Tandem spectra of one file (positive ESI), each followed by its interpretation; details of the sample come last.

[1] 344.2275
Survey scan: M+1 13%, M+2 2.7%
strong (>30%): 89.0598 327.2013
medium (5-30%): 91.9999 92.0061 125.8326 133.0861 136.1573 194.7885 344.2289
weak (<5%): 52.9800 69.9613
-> [M+NH4]+ of C14H30O8; probably heptaethylene glycol, OCCOCCOCCOCCOCCOCCOCCO or a near isomer. Eluted at 5.3 min. CE 53.
Peak assignments: 89.0598 C4H9O2+; 133.0861 C6H13O3+; 327.2013 C14H31O8+ loss of NH3; 344.2289 C14H34NO8+ precursor
Possible structures for C14H30O8 [M+NH4]+ (probability): heptaethylene glycol, OCCOCCOCCOCCOCCOCCOCCO (0.45); something else (0.55)

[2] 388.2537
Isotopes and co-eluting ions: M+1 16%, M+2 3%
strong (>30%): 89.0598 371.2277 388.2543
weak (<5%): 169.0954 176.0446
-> Tentatively Octaethylene glycol, OCCOCCOCCOCCOCCOCCOCCOCCO (C16H34O9, [M+NH4]+). Eluted at 5.3 min. CE 53.
Peak assignments: 89.0598 C4H9O2+; 371.2277 C16H35O9+ loss of NH3; 388.2543 C16H38NO9+ precursor
Possible structures for C16H34O9 [M+NH4]+ (probability): Octaethylene glycol, OCCOCCOCCOCCOCCOCCOCCOCCO (0.65); something else (0.35)

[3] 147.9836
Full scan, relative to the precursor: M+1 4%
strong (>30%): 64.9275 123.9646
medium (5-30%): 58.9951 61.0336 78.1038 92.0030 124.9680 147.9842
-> Likely inorganic or metal-containing ion. Eluted at 4.8 min. CE 53.

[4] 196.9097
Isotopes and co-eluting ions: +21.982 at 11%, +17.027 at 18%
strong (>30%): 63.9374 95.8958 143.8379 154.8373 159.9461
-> Likely inorganic or metal-containing ion. Eluted at 4.8 min. CE 53.

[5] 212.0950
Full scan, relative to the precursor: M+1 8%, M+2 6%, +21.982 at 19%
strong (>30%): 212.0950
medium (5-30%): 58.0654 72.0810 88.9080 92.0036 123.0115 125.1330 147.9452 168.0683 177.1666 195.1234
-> Composition C7H18NO4S+; not identified further. Eluted at 4.8 min. CE 53.

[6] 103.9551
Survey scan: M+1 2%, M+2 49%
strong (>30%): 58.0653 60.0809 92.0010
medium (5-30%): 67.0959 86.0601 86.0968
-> No confident match or formula. Eluted at 5.1 min. CE 53.

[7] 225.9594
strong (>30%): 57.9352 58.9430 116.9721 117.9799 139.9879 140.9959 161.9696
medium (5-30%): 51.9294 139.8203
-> Likely inorganic or metal-containing ion. Eluted at 4.7 min. CE 53.

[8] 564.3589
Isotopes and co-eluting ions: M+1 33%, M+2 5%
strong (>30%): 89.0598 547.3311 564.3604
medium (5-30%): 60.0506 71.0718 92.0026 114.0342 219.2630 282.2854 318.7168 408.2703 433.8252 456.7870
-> Best ion formula, uncertain: C24H54NO13+. Eluted at 4.9 min. CE 53.

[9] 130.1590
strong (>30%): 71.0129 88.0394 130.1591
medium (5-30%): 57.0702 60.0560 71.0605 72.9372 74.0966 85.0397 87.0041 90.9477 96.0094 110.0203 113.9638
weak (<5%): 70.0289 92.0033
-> Composition C8H20N+; not identified further. Much of the strong signal is not assigned to this ion. The spectrum may be mixed. Eluted at 5.3 min. CE 53.

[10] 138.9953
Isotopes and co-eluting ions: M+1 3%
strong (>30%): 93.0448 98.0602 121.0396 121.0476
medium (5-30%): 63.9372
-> No annotation. Eluted at 4.8 min. CE 53.

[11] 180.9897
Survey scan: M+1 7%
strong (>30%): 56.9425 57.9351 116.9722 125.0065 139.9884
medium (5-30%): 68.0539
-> Likely inorganic or metal-containing ion. Eluted at 4.9 min. CE 53.

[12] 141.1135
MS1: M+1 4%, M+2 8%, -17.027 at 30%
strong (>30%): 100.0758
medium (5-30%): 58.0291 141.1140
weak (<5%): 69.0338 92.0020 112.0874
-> Best ion formula, uncertain: C6H13N4+. Eluted at 4.8 min. CE 53.

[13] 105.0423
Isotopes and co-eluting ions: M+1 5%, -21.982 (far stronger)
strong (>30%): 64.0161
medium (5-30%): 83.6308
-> Composition C4H6N2Na+; not identified further. Another ion of the same compound would help confirm this. Eluted at 5.4 min. CE 53.
Peak assignments: 64.0161 C2H3NNa+ loss of C2H3N

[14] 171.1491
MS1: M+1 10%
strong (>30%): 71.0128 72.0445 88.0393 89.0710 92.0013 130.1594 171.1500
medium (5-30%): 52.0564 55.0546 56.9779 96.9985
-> Best ion formula, uncertain: C9H19N2O+. The call may need more than this one scan. Eluted at 4.9 min. CE 53.

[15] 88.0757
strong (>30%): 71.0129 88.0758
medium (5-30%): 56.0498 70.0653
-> Ion C4H10NO+, likely [M+H]+ of C4H9NO; structure open. Much of the strong signal is not assigned to this ion. The spectrum may be mixed. Eluted at 5.4 min. CE 53.

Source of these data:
MS platform: Thermo Q Exactive Orbitrap
Sample: run type: blank
Dataset: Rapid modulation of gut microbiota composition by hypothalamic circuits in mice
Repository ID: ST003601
